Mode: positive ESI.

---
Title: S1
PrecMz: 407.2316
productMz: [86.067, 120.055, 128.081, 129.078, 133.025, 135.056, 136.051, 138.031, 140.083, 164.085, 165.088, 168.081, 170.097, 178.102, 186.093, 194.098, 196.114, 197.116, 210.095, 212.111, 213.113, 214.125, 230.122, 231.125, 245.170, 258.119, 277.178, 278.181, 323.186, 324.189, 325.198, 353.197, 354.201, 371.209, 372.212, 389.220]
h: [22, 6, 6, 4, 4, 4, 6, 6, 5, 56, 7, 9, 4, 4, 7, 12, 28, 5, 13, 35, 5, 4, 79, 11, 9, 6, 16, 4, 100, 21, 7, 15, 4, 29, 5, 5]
Losses from the precursor: 2 H2O to 371.209. By mass alone: 128.081 C5H10N3O+. RT = 2.2 min

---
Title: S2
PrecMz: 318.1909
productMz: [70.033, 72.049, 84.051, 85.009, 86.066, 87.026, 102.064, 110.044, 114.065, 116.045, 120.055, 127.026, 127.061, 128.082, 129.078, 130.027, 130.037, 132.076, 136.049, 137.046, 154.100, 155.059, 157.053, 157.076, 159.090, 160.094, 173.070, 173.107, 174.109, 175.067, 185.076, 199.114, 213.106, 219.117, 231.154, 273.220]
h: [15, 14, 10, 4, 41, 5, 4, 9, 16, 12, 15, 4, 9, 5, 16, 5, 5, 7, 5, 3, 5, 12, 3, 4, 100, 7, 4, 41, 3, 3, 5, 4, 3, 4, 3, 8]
By mass alone: 173.107 C11H13N2+, 128.082 C5H10N3O+, 120.055 C6H6N3+. RT = 2.2 min

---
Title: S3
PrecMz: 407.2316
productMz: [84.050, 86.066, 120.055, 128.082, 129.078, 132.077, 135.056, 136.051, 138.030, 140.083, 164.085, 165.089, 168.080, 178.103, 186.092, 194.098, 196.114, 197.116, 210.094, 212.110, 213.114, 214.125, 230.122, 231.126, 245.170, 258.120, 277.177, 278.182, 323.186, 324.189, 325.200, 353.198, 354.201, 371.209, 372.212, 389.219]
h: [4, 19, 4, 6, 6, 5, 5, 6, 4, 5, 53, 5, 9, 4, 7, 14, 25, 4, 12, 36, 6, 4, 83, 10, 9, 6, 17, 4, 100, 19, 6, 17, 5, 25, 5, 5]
Losses from the precursor: 2 H2O to 371.209, 3 H2O to 353.198. By mass alone: 128.082 C5H10N3O+. RT = 2.2 min

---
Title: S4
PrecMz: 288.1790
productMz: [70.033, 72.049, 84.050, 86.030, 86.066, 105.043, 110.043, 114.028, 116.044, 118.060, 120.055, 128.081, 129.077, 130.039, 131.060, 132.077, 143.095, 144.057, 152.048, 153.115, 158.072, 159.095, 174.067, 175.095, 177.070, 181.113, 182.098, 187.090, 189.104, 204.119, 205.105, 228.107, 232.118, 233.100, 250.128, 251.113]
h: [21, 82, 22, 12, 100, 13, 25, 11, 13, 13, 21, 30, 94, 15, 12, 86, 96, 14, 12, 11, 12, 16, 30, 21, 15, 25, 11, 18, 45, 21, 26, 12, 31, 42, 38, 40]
By mass alone: 128.081 C5H10N3O+, 120.055 C6H6N3+. RT = 2.3 min

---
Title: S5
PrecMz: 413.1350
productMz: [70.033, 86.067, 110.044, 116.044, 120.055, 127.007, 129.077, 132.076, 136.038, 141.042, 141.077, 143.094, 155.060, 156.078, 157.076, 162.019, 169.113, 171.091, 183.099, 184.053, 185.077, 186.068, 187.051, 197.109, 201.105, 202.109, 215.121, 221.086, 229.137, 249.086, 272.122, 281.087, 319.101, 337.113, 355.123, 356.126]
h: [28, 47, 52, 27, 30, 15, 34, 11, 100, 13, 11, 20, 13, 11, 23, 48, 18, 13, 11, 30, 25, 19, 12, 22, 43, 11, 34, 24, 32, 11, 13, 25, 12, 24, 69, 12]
By mass alone: 171.091 C11H11N2+, 157.076 C10H9N2+, 120.055 C6H6N3+. RT = 2.3 min

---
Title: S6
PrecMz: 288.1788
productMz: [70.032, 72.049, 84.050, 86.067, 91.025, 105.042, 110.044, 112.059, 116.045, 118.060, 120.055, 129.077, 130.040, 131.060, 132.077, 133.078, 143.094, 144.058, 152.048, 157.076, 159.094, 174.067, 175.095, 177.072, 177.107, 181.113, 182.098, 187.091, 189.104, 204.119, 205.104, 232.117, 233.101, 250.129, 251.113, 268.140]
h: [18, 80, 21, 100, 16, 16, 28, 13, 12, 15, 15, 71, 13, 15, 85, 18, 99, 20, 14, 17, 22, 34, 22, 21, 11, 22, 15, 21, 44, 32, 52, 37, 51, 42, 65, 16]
By mass alone: 120.055 C6H6N3+. RT = 2.3 min

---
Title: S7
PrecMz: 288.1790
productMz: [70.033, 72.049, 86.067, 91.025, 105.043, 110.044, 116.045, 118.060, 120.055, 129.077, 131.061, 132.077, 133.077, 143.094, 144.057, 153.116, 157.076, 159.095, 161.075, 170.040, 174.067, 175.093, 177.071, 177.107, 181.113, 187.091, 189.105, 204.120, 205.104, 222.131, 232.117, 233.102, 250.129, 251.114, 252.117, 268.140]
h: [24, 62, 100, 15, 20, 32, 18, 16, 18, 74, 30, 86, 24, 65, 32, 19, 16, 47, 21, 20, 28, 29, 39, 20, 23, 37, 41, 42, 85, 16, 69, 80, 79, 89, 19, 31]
Losses from the precursor: C4H8 to 232.117. By mass alone: 120.055 C6H6N3+. RT = 2.3 min

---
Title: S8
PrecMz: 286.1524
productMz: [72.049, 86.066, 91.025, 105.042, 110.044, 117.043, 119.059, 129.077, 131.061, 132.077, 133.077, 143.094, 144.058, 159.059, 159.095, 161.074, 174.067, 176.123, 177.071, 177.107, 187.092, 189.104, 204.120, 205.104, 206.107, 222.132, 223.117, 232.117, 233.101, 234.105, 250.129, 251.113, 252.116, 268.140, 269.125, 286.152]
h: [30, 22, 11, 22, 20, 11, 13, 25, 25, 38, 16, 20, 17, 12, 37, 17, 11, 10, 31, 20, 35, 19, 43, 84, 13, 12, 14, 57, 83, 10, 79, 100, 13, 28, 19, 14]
Losses from the precursor: NH3 to 269.125, H2O to 268.140. By mass alone: 131.061 C8H7N2+. RT = 2.4 min

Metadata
Organism listed for the study: Several mushrooms species
Mass spectrometer: impact HD
Study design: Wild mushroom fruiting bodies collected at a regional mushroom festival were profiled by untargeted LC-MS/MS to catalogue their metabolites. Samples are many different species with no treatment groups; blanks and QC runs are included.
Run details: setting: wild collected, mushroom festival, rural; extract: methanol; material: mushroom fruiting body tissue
Study: Mount Pisgah Mushrooms 2019 Samples
Tags: Mushrooms, Mount Pisgah
